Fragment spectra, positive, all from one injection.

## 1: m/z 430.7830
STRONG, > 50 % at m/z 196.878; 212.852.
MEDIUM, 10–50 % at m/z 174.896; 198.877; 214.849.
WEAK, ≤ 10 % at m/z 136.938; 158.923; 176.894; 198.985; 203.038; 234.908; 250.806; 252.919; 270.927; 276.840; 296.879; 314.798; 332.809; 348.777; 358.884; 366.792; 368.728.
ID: Reads as inorganic or metal-containing ion. (p = 0.80). Observed at 0.2 min.

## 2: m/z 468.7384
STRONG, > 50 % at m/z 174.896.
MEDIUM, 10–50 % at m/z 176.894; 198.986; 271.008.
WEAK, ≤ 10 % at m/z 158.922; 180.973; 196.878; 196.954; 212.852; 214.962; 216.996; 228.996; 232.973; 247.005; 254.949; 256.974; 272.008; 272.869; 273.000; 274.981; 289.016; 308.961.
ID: Reads as inorganic or metal-containing ion. (p = 0.65). Observed at 0.2 min.

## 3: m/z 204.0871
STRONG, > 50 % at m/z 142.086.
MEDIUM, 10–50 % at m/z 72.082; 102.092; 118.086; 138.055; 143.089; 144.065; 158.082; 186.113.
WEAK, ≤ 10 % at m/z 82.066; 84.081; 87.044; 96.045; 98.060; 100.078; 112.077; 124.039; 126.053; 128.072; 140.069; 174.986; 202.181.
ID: Fragment formulas: 142.086 C7H12NO2+, 138.055 C7H8NO2+, 102.092 C5H12NO+. Ion formula probably C8H14NO5+. (p = 0.80). Observed at 0.3 min.

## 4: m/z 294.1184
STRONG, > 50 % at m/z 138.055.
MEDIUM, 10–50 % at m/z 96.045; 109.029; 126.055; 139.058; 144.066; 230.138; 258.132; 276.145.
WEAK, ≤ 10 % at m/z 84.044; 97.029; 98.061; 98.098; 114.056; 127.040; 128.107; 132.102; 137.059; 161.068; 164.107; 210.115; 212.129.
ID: Assigned ions: 144.066 C6H10NO3+, 138.055 C7H8NO2+. Tentatively N-Acetylmuramic Acid, CC(=O)NC1C(O)OC(CO)C(O)C1OC(C)C(=O)O or a related isomer (C11H19NO8, [M+H]+). Likely class: Organooxygen compounds. (p = 0.70). Observed at 0.4 min.
Ranked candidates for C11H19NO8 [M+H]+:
- N-Acetylmuramic acid, CC(=O)NC(C=O)C(OC(C)C(=O)O)C(O)C(O)CO: 0.60
- not listed: 0.40

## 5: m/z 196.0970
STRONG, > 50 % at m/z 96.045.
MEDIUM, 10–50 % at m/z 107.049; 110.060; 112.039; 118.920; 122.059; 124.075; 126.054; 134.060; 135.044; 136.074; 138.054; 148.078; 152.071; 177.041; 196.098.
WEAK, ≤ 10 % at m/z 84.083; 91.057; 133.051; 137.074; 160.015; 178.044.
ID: Peaks explained: 135.044 C8H7O2+, 112.039 C5H6NO2+, 107.049 C7H7O+, 96.045 C5H6NO+. C10H14NO3+; most likely C10H13NO3 as [M+H]+. No structure assigned. (p = 0.79). Observed at 0.4 min.

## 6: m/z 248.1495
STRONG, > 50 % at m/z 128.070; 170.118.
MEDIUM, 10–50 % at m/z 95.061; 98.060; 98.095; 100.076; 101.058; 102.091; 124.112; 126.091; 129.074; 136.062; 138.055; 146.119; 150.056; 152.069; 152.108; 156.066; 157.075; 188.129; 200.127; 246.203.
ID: Peaks explained: 170.118 C9H16NO2+, 128.070 C6H10NO2+, 100.076 C5H10NO+. Ion formula probably C11H22NO5+. (p = 0.64). Observed at 0.5 min.

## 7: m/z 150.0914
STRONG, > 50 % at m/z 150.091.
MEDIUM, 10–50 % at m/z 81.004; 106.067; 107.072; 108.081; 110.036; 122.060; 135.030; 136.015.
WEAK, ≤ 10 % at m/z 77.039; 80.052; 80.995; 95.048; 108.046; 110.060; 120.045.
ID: Fragments: 122.060 C7H8NO+, 108.081 C7H10N+. C9H12NO+; most likely C9H11NO as [M+H]+. No structure assigned. Observed at 0.5 min.

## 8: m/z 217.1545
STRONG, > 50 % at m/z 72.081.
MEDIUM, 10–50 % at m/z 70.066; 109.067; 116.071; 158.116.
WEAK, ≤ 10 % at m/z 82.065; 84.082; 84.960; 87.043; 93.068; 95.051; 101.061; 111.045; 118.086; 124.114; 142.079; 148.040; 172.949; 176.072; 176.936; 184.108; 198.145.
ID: Fragment formulas: 116.071 C5H10NO2+, 72.081 C4H10N+. C10H21N2O3+; most likely C10H20N2O3 as [M+H]+. No structure assigned. Likely class: Carboxylic acids and derivatives. (p = 0.80). Observed at 0.5 min.

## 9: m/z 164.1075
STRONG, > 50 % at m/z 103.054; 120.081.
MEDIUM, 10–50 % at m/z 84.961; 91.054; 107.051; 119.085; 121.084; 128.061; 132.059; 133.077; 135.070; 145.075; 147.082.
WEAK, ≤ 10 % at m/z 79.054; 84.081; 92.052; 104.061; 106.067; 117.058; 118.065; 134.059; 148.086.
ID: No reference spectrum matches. No formula scored well. Mass differences fit NH3 to 147.082, CH3NO to 119.085. By mass alone: 120.081 C8H10N+, 118.065 C8H8N+, 103.054 C8H7+, 91.054 C7H7+, 84.081 C5H10N+, 79.054 C6H7+. Commonly read as 120.081 (phenylalanine immonium), 91.054 (benzyl or tropylium), though other structures fit. Observed at 0.5 min.

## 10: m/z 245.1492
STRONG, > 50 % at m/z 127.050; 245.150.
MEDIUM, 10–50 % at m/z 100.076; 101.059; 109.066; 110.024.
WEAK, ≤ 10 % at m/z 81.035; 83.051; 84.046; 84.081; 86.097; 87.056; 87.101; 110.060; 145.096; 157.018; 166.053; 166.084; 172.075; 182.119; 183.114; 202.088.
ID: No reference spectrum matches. No formula scored well. By mass alone: 127.050 C5H7N2O2+, 100.076 C5H10NO+, 86.097 C5H12N+, 84.081 C5H10N+. Observed at 0.6 min.

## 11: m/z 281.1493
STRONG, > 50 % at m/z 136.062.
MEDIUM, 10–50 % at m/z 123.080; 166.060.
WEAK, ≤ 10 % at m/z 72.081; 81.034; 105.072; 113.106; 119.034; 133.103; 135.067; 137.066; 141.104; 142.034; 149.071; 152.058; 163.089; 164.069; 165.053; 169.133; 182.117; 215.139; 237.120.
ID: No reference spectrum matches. No formula scored well. By mass alone: 136.062 C5H6N5+, 81.034 C5H5O+. Commonly read as 136.062 (protonated adenine), though other structures fit. Observed at 0.8 min.

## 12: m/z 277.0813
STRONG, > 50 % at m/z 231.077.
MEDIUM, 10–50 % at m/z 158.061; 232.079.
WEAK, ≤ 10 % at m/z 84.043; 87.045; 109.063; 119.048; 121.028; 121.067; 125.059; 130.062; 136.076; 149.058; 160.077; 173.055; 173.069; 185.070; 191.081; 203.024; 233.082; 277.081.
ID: Fragments: 231.077 C12H11N2O3+, 158.061 C10H8NO+. C13H13N2O5+; most likely C13H12N2O5 as [M+H]+. No structure assigned. (p = 0.86). Observed at 1.1 min.

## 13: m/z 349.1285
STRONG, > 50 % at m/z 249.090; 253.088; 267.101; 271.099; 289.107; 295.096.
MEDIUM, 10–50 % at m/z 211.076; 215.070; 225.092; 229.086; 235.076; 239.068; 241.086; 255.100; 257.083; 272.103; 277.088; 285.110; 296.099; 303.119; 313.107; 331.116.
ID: Assigned ions: 295.096 C18H15O4+, 289.107 C16H17O5+. C18H21O7+; most likely C18H20O7 as [M+H]+. No structure assigned. Observed at 2.4 min.

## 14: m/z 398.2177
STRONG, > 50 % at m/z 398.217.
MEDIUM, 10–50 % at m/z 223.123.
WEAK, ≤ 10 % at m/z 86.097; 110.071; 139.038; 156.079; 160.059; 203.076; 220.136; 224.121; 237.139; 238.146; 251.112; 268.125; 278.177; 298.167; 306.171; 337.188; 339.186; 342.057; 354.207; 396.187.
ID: Peaks explained: 306.171 C17H24NO4+, 86.097 C5H12N+. Ion formula probably C20H32NO7+. Observed at 2.5 min.

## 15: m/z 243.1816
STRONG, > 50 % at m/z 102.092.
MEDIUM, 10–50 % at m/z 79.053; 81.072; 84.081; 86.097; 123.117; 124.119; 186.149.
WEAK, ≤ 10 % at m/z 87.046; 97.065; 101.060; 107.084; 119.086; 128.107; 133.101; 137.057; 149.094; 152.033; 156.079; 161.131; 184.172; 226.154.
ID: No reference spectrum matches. No formula scored well. By mass alone: 133.101 C10H13+, 128.107 C7H14NO+, 123.117 C9H15+, 119.086 C9H11+, 86.097 C5H12N+, 84.081 C5H10N+. Commonly read as 86.097 (leucine or isoleucine immonium), though other structures fit. Observed at 2.5 min.

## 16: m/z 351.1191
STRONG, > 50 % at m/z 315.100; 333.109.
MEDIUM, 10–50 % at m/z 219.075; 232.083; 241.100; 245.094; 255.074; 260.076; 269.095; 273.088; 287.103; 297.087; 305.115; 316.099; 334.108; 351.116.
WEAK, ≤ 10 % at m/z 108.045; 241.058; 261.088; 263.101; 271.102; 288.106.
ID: C16H19N2O7+; most likely C16H18N2O7 as [M+H]+. No structure assigned. (p = 0.85). Observed at 2.5 min.

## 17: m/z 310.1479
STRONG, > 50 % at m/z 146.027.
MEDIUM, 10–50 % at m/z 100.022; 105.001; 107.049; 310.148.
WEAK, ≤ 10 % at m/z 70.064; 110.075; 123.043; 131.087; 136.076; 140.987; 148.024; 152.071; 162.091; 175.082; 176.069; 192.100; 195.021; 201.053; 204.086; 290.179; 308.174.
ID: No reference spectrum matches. Tentative formulas, best first: C16H24NO3S+ (41% of fragment height). By mass alone: 152.071 C8H10NO2+, 136.076 C8H10NO+, 107.049 C7H7O+. Observed at 2.6 min.

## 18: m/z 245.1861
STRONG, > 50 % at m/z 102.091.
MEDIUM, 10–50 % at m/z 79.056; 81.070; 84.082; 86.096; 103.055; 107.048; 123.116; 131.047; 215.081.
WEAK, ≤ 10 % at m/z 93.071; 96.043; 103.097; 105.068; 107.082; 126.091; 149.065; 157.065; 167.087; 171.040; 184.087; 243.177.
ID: Fragments: 107.048 C7H7O+, 103.055 C8H7+, 102.091 C5H12NO+, 86.096 C5H12N+, 84.082 C5H10N+, 81.070 C6H9+. C12H25N2O3+; most likely C12H24N2O3 as [M+H]+. No structure assigned. (p = 0.80). Observed at 2.6 min.

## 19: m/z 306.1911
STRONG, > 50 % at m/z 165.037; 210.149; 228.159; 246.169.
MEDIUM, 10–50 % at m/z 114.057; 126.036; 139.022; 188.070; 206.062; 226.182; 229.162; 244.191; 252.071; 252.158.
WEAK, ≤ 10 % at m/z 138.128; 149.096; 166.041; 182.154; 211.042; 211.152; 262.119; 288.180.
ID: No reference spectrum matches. No formula scored well. By mass alone: 138.128 C9H16N+. Observed at 2.7 min.

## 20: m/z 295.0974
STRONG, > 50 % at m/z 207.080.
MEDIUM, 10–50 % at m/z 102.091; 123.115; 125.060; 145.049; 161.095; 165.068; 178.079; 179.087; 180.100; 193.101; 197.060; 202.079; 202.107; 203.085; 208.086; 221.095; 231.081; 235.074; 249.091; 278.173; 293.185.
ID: Fragments: 249.091 C17H13O2+, 231.081 C17H11O+, 207.080 C15H11O+, 203.085 C16H11+, 197.060 C13H9O2+, 193.101 C15H13+. Ion formula probably C18H15O4+. Observed at 2.9 min.

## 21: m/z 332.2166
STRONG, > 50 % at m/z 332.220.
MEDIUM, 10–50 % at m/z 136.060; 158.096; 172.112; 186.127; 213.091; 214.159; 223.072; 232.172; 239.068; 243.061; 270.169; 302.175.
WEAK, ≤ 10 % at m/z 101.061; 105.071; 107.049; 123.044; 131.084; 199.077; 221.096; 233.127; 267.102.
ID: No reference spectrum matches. No formula scored well. By mass alone: 123.044 C7H7O2+, 107.049 C7H7O+. Observed at 2.9 min.

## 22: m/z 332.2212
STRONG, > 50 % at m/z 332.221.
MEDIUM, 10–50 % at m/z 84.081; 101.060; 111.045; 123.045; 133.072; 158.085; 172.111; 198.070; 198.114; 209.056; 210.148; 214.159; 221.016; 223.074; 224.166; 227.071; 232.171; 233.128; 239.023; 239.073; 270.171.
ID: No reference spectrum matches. No formula scored well. By mass alone: 123.045 C7H7O2+, 84.081 C5H10N+. Commonly read as 84.081 (lysine or pipecolate immonium), though other structures fit. Observed at 3.0 min.

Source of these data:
Organism or sample type: Rhinoceros unicornis
Instrument: maXis
Study design: Fecal extracts from rhinoceros were analysed by LC-MS/MS before and after fecal microbiota transplant (FMT).
Run details: method: maXis C18 UHPLC positive; extract: methanol; material: feces
Dataset: SD Zoo - Rhino FMT - Maxis
Tags: Rhino, fecal
Accession: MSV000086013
